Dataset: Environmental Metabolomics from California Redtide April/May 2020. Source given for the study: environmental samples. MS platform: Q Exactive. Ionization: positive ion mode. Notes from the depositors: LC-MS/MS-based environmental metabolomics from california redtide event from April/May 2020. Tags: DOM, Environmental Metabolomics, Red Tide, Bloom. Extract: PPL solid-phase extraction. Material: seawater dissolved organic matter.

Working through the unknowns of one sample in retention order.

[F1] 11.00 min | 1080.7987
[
81.0704 ... 123 (C6H9+)
87.0447 ... 180 (C4H7O2+)
97.0653 ... 91 (C6H9O+)
99.0809 ... 120 (C6H11O+)
101.0966 ... 70 (C6H13O+)
115.0756 ... 438 (C6H11O2+)
117.0913 ... 1000 (C6H13O2+)
157.1229 ... 93 (C9H17O2+)
175.1326 ... 409 (C9H19O3+)
233.1747 ... 121 (C12H25O4+)
345.8770 ... 53
578.2526 ... 57
632.7916 ... 67
]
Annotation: [M+NH4]+ of C54H110O19; best candidate, uncertain: CC(O)COC(C)COC(C)COC(C)COC(C)COC(C)COC(C)COC(C)COC(C)COC(C)COC(C)COC(C)COC(C)COC(C)COC(C)COC(C)COC(C)COC(C)CO. Likely class: Organooxygen compounds.
Chance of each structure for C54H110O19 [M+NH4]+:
  0.64 CC(O)COC(C)COC(C)COC(C)COC(C)COC(C)COC(C)COC(C)COC(C)COC(C)COC(C)COC(C)COC(C)COC(C)COC(C)COC(C)COC(C)COC(C)CO
  0.36 none of these

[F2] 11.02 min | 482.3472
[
81.0705 ... 820 (C6H9+)
83.0862 ... 294 (C6H11+)
85.0655 ... 121 (C5H9O+)
85.1016 ... 169 (C6H13+)
89.0603 ... 1000
95.0860 ... 879 (C7H11+)
97.0653 ... 167 (C6H9O+)
97.1015 ... 159 (C7H13+)
99.0446 ... 453 (C5H7O2+)
107.0860 ... 207 (C8H11+)
109.0654 ... 149 (C7H9O+)
109.1015 ... 946 (C8H13+)
113.0602 ... 172 (C6H9O2+)
117.0552 ... 111 (C5H9O3+)
119.0860 ... 163 (C9H11+)
121.1014 ... 421
123.0806 ... 408
123.1170 ... 579
125.0967 ... 108 (C8H13O+)
133.0860 ... 527
133.1016 ... 115
135.1170 ... 226
137.0963 ... 165
153.1278 ... 114 (C10H17O+)
163.1122 ... 214 (C11H15O+)
167.0704 ... 149 (C9H11O3+)
167.1064 ... 212 (C10H15O2+)
181.1221 ... 383 (C11H17O2+)
191.1064 ... 171 (C12H15O2+)
199.1335 ... 117 (C11H19O3+)
209.1167 ... 217
281.2112 ... 293 (C17H29O3+)
283.1515 ... 620
297.2064 ... 204 (C17H29O4+)
337.2381 ... 193 (C20H33O4+)
465.3799 ... 120
]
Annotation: Tentative composition C27H48NO6+.

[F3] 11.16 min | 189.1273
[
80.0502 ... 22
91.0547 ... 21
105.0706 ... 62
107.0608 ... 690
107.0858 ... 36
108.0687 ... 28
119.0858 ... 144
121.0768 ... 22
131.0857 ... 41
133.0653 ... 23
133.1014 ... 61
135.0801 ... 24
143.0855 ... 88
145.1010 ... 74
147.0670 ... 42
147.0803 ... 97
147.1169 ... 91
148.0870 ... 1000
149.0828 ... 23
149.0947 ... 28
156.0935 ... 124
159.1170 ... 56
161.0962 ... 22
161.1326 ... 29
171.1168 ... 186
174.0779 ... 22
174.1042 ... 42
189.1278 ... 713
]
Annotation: Composition C13H17O+; not identified further.

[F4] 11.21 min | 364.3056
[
85.1018 ... 55 (C6H13+)
87.0446 ... 65 (C4H7O2+)
89.0603 ... 67
103.0398 ... 28
103.0757 ... 81 (C5H11O2+)
107.0707 ... 51 (C4H11O3+)
117.0549 ... 1000 (C5H9O3+)
119.0706 ... 29
123.0810 ... 23
147.0659 ... 26
151.0966 ... 101 (C6H15O4+)
179.0917 ... 214 (C7H15O5+)
347.2803 ... 52 (C19H39O5+ (NH3 lost))
]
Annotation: Tentatively methyl 2-[2-(2-dodecoxyethoxy)ethoxy]acetate, CCCCCCCCCCCCOCCOCCOCC(=O)OC or a related isomer (C19H38O5, [M+NH4]+).
Chance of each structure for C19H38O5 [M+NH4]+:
  0.55 methyl 2-[2-(2-dodecoxyethoxy)ethoxy]acetate, CCCCCCCCCCCCOCCOCCOCC(=O)OC
  0.45 none of these

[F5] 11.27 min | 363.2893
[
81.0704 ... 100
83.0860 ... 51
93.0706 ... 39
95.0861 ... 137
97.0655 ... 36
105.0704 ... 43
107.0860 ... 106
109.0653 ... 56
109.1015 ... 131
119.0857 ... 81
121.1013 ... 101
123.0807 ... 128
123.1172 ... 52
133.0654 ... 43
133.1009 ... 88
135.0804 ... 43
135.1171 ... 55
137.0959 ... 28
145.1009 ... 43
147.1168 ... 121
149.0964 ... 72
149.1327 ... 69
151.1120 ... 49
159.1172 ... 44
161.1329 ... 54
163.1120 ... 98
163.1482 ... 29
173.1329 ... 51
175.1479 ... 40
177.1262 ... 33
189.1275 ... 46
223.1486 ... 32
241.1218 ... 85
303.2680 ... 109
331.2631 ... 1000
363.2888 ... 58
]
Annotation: C23H39O3+; most likely C23H38O3 as [M+H]+. No structure assigned.

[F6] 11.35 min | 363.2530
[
79.0545 ... 22
81.0703 ... 31
83.0860 ... 44 (C6H11+)
93.0706 ... 37
95.0859 ... 86 (C7H11+)
99.1172 ... 35
105.0704 ... 22
107.0860 ... 56 (C8H11+)
109.0651 ... 38
109.1017 ... 115 (C8H13+)
111.0805 ... 28
119.0859 ... 48 (C9H11+)
121.0650 ... 22
121.1015 ... 66
123.0804 ... 122
123.1169 ... 44
133.1012 ... 65
135.1166 ... 51
137.0959 ... 36
145.1012 ... 29
147.1171 ... 47
149.0234 ... 1000 (C8H5O3+)
149.0961 ... 34
149.1323 ... 31
151.1119 ... 31
159.1170 ... 31
161.1327 ... 25
163.1114 ... 44 (C11H15O+)
171.1165 ... 28
173.1324 ... 26
175.1116 ... 25
189.1265 ... 35
241.1223 ... 40
303.2673 ... 102
331.2242 ... 28
331.2629 ... 440
]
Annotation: Tentatively Diheptyl phthalate, CCCCCCCOC(=O)c1ccccc1C(=O)OCCCCCCC or a related isomer (C22H34O4, [M+H]+). Likely class: Benzene and substituted derivatives.
Chance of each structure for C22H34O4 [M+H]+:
  0.12 bis(2,4-dimethylpentan-3-yl) benzene-1,2-dicarboxylate, CC(C)C(OC(=O)c1ccccc1C(=O)OC(C(C)C)C(C)C)C(C)C
  0.08 Diheptyl phthalate, CCCCCCCOC(=O)c1ccccc1C(=O)OCCCCCCC
  0.07 Diisoheptyl phthalate, CC(C)CCCCOC(=O)c1ccccc1C(=O)OCCCCC(C)C
  0.03 bis(2-ethylpentyl) benzene-1,2-dicarboxylate, CCCC(CC)COC(=O)c1ccccc1C(=O)OCC(CC)CCC
  0.70 none of these

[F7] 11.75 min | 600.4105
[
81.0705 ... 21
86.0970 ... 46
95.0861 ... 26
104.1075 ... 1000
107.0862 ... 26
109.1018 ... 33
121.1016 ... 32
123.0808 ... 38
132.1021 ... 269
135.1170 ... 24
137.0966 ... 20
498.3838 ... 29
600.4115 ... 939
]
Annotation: Formula candidates: C32H58NO9+ (82% of fragment height). Low-mass fragments fit 132.1021 C6H14NO2+, 104.1075 C5H14NO+.

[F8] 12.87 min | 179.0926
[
81.0454 ... 105 (C4H5N2+ (C4H6N2O lost))
83.0611 ... 30
93.0705 ... 22
95.0609 ... 264 (C5H7N2+ (C3H4N2O lost))
95.0859 ... 36
96.0561 ... 49 (C4H6N3+ (C4H5NO lost))
97.0401 ... 30
97.0764 ... 65 (C5H9N2+ (C3H2N2O lost))
98.0716 ... 23
105.0703 ... 36
109.0654 ... 22
109.0762 ... 27
109.1011 ... 29
110.0715 ... 73 (C5H8N3+ (C3H3NO lost))
111.0921 ... 52 (C6H11N2+ (C2N2O lost))
119.0857 ... 29
120.0557 ... 53 (C6H6N3+ (C2H5NO lost))
121.0762 ... 60 (C7H9N2+ (CH2N2O lost))
121.1014 ... 43
122.0718 ... 47 (C6H8N3+ (C2H3NO lost))
123.0555 ... 23
123.0800 ... 49
124.0870 ... 53 (C6H10N3+ (C2HNO lost))
133.1016 ... 33
136.0871 ... 105 (C7H10N3+ (HNCO lost))
137.0823 ... 1000 (C6H9N4+ (C2H2O lost))
137.1071 ... 40
138.0661 ... 48 (C6H8N3O+ (C2H3N lost))
138.1025 ... 157
141.0660 ... 34
152.0818 ... 24
155.9752 ... 71
161.0822 ... 74 (C8H9N4+ (H2O lost))
161.0962 ... 45
162.1023 ... 118
179.0937 ... 226 (C8H11N4O+ precursor)
]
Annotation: C8H11N4O+; most likely C8H10N4O as [M+H]+. No structure assigned.

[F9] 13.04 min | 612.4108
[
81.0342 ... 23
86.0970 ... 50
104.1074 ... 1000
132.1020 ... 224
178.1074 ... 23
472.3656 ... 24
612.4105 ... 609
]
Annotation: Formula candidates: C33H58NO9+ (93% of fragment height). Low-mass fragments fit 132.1020 C6H14NO2+, 104.1074 C5H14NO+.

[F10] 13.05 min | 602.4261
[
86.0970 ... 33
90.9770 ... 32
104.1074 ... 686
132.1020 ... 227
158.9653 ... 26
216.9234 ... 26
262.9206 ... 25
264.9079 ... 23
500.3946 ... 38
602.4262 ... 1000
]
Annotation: Formula candidates: C32H60NO9+ (68% of fragment height). Low-mass fragments fit 132.1020 C6H14NO2+, 104.1074 C5H14NO+.

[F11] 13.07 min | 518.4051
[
84.0812 ... 43 (C5H10N+)
86.0970 ... 88 (C5H12N+)
90.9771 ... 264
104.1074 ... 975 (C5H14NO+)
112.9535 ... 36
132.1022 ... 196 (C6H14NO2+)
225.9873 ... 37
236.9071 ... 86
261.9721 ... 42
315.1688 ... 38
431.1546 ... 78
449.1625 ... 47
454.1683 ... 41
518.4052 ... 1000 (C28H56NO7+ precursor)
]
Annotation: Tentatively LDGCC 18:0, CCCCCCCCCCCCCCCCCC(=O)OCC(O)COC(OCC[N+](C)(C)C)C(=O)[O-] or a related isomer (C28H55NO7, [M+H]+).
Chance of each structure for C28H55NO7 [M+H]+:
  0.24 LDGCC 18:0, CCCCCCCCCCCCCCCCCC(=O)OCC(O)COC(OCC[N+](C)(C)C)C(=O)[O-]
  0.76 none of these

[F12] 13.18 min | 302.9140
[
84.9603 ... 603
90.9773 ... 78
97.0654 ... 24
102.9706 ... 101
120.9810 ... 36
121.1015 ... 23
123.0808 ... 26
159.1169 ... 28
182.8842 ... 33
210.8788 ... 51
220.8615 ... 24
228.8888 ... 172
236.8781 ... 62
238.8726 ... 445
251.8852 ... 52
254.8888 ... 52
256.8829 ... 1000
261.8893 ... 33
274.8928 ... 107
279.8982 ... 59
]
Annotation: Reads as inorganic or metal-containing ion.

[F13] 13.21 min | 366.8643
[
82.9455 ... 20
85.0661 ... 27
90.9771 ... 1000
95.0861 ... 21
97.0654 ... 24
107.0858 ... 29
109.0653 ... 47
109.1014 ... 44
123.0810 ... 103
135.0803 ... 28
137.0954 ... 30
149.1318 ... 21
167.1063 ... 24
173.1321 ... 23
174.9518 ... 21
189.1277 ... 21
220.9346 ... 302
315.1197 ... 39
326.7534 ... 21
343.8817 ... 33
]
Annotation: Reads as inorganic or metal-containing ion.

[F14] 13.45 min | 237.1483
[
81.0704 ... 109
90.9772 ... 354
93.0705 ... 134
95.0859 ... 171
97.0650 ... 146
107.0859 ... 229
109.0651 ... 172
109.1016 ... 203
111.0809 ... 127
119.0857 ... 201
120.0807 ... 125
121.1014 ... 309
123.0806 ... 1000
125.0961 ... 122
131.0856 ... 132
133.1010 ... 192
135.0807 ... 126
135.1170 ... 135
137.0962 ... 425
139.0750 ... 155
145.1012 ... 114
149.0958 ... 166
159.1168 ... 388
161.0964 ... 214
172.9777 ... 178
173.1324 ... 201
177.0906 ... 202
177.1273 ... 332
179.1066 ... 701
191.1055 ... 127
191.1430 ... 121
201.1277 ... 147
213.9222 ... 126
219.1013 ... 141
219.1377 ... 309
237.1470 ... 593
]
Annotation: Mass differences fit H2O to 219.1377, 2 H2O to 201.1277, C2H4O2 to 177.1273, CH2O2 + H2O to 173.1324. Low-mass fragments fit 145.1012 C11H13+, 131.0856 C10H11+, 125.0961 C8H13O+, 119.0857 C9H11+, 111.0809 C7H11O+, 109.1016 C8H13+, 109.0651 C7H9O+, 107.0859 C8H11+, 97.0650 C6H9O+, 95.0859 C7H11+, 93.0705 C7H9+, 81.0704 C6H9+.

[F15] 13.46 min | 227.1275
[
81.0705 ... 109 (C6H9+)
86.0970 ... 62
90.9772 ... 1000
93.0704 ... 87 (C7H9+)
95.0498 ... 64 (C6H7O+)
95.0860 ... 136 (C7H11+)
97.0652 ... 67 (C6H9O+)
99.0445 ... 164 (C5H7O2+)
107.0858 ... 190 (C8H11+)
109.0651 ... 332 (C7H9O+)
109.1015 ... 144 (C8H13+)
111.0445 ... 76 (C6H7O2+)
111.0808 ... 84 (C7H11O+)
113.0601 ... 106 (C6H9O2+)
119.0860 ... 60 (C9H11+)
121.1014 ... 340
123.0806 ... 626
123.1165 ... 60
125.0964 ... 57 (C8H13O+)
131.0855 ... 51 (C10H11+ (C2H8O4 lost))
135.0805 ... 146
135.1170 ... 83
139.1117 ... 83 (C9H15O+ (C3H4O3 lost))
144.9567 ... 121
145.1009 ... 88 (C11H13+ (CH6O4 lost))
149.0961 ... 294
149.1325 ... 84 (C11H17+ (CH2O4 lost))
158.9640 ... 105
162.9673 ... 187
163.1118 ... 156 (C11H15O+ (CH2O2 + H2O lost))
167.1067 ... 149 (C10H15O2+ (C2H4O2 lost))
169.0860 ... 347 (C9H13O3+ (C3H6O lost))
181.1217 ... 81
191.1065 ... 164 (C12H15O2+ (2 H2O lost))
209.1168 ... 106
227.1271 ... 114 (C12H19O4+ precursor)
]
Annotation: C12H19O4+; most likely C12H18O4 as [M+H]+. No structure assigned.

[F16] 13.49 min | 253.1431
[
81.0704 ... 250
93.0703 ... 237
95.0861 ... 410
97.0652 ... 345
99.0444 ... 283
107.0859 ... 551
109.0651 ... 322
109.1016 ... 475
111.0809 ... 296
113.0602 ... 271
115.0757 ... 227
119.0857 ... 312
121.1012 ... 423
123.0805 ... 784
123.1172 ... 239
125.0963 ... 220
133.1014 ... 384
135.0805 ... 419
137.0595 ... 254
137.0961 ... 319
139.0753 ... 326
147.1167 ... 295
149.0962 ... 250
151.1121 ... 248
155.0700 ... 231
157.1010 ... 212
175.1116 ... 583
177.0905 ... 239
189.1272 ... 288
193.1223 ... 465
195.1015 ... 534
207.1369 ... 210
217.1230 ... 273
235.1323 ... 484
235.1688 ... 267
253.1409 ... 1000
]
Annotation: Mass differences fit H2O to 235.1323, C2H4O2 to 193.1223, CH2O2 + H2O to 189.1272, C6H10O4 to 107.0859. Low-mass fragments fit 151.1121 C10H15O+, 125.0963 C8H13O+, 119.0857 C9H11+, 115.0757 C6H11O2+, 113.0602 C6H9O2+, 111.0809 C7H11O+, 109.1016 C8H13+, 109.0651 C7H9O+, 107.0859 C8H11+, 99.0444 C5H7O2+, 97.0652 C6H9O+, 95.0861 C7H11+, 93.0703 C7H9+, 81.0704 C6H9+.
